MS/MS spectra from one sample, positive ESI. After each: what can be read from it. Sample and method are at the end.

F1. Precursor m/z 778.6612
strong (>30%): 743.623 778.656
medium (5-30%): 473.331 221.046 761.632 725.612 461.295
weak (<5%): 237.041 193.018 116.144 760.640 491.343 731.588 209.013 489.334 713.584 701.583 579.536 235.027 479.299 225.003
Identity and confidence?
Losses from the precursor: NH3 to 761.632, H2O + NH3 to 743.623. Observed at 805 s.

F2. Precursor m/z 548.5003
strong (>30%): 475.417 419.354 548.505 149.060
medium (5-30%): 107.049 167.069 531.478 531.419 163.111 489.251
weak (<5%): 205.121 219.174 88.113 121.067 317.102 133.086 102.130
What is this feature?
[M+NH4]+ of C35H62O3; probably Irganox 1076, CCCCCCCCCCCCCCCCCCOC(=O)CCc1cc(C(C)(C)C)c(O)c(C(C)(C)C)c1 or a near isomer. Class: Fatty Acyls. Estimated probability 0.87. Observed at 1011 s.
Possible structures for C35H62O3 [M+NH4]+ (probability): Irganox 1076, CCCCCCCCCCCCCCCCCCOC(=O)CCc1cc(C(C)(C)C)c(O)c(C(C)(C)C)c1: 39% | octadecyl 3-(2,3-ditert-butyl-4-hydroxyphenyl)propanoate, CCCCCCCCCCCCCCCCCCOC(=O)CCc1ccc(O)c(C(C)(C)C)c1C(C)(C)C: 3% | other: 58%
Annotated peaks: m/z 107.049 C7H7O+ | m/z 149.060 C9H9O2+ | m/z 163.111 C11H15O+ | m/z 167.069 C9H11O3+ | m/z 205.121 C13H17O2+ | m/z 419.354 C27H47O3+ | m/z 475.417 C31H55O3+ loss of C4H11N | m/z 531.478 C35H63O3+ loss of NH3 | m/z 548.505 precursor

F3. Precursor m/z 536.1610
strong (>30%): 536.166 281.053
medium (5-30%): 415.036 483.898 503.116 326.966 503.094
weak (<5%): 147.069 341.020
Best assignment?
Likely siloxane background ion. Estimated probability 0.95. Observed at 897 s.

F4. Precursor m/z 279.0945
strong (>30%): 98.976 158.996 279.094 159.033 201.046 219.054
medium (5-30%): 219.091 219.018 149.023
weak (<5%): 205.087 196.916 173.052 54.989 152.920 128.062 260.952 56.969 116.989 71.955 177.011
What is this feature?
The ion is C18H16OP+. Some main peaks are unassigned, so the spectrum may be mixed. Observed at 1123 s.

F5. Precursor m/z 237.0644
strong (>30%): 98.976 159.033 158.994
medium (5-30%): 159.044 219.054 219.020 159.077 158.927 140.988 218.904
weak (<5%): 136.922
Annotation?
Likely metal adduct ion. Estimated probability 0.56. Observed at 1098 s.

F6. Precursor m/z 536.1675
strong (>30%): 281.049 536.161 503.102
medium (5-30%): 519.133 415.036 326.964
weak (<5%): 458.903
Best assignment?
Likely siloxane background ion. Estimated probability 0.95. Observed at 834 s.

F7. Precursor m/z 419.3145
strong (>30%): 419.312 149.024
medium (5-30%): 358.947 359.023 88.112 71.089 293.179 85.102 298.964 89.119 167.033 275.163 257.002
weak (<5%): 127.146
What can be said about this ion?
C26H43O4+; most likely C26H42O4 as [M+H]+. No structure assigned. Observed at 860 s.

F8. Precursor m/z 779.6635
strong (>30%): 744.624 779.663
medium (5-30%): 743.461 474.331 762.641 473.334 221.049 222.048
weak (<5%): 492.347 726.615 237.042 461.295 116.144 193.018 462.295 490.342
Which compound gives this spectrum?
Losses from the precursor: NH3 to 762.641, H2O + NH3 to 744.624. Observed at 1024 s.

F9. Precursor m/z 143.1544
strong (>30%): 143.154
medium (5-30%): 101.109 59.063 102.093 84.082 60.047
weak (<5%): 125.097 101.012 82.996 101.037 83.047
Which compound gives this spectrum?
C8H19N2+; most likely C8H18N2 as [M+H]+. No structure assigned. Observed at 1126 s.

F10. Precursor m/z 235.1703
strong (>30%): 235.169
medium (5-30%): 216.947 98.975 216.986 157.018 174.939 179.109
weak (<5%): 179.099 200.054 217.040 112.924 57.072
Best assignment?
Tentative composition C15H23O2+. This scan alone may not settle the call. Observed at 1111 s.

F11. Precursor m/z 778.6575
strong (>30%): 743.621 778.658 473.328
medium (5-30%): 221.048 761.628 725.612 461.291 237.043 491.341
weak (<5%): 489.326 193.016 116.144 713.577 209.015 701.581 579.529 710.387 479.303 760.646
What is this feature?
Losses from the precursor: NH3 to 761.628, H2O + NH3 to 743.621. Observed at 952 s.

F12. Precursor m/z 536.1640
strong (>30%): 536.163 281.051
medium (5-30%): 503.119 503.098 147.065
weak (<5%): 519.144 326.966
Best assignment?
Likely siloxane background ion. Estimated probability 0.95. Observed at 1031 s.

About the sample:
Material: lipid standards
Run type: standard
Method: positive ion mode
Dataset: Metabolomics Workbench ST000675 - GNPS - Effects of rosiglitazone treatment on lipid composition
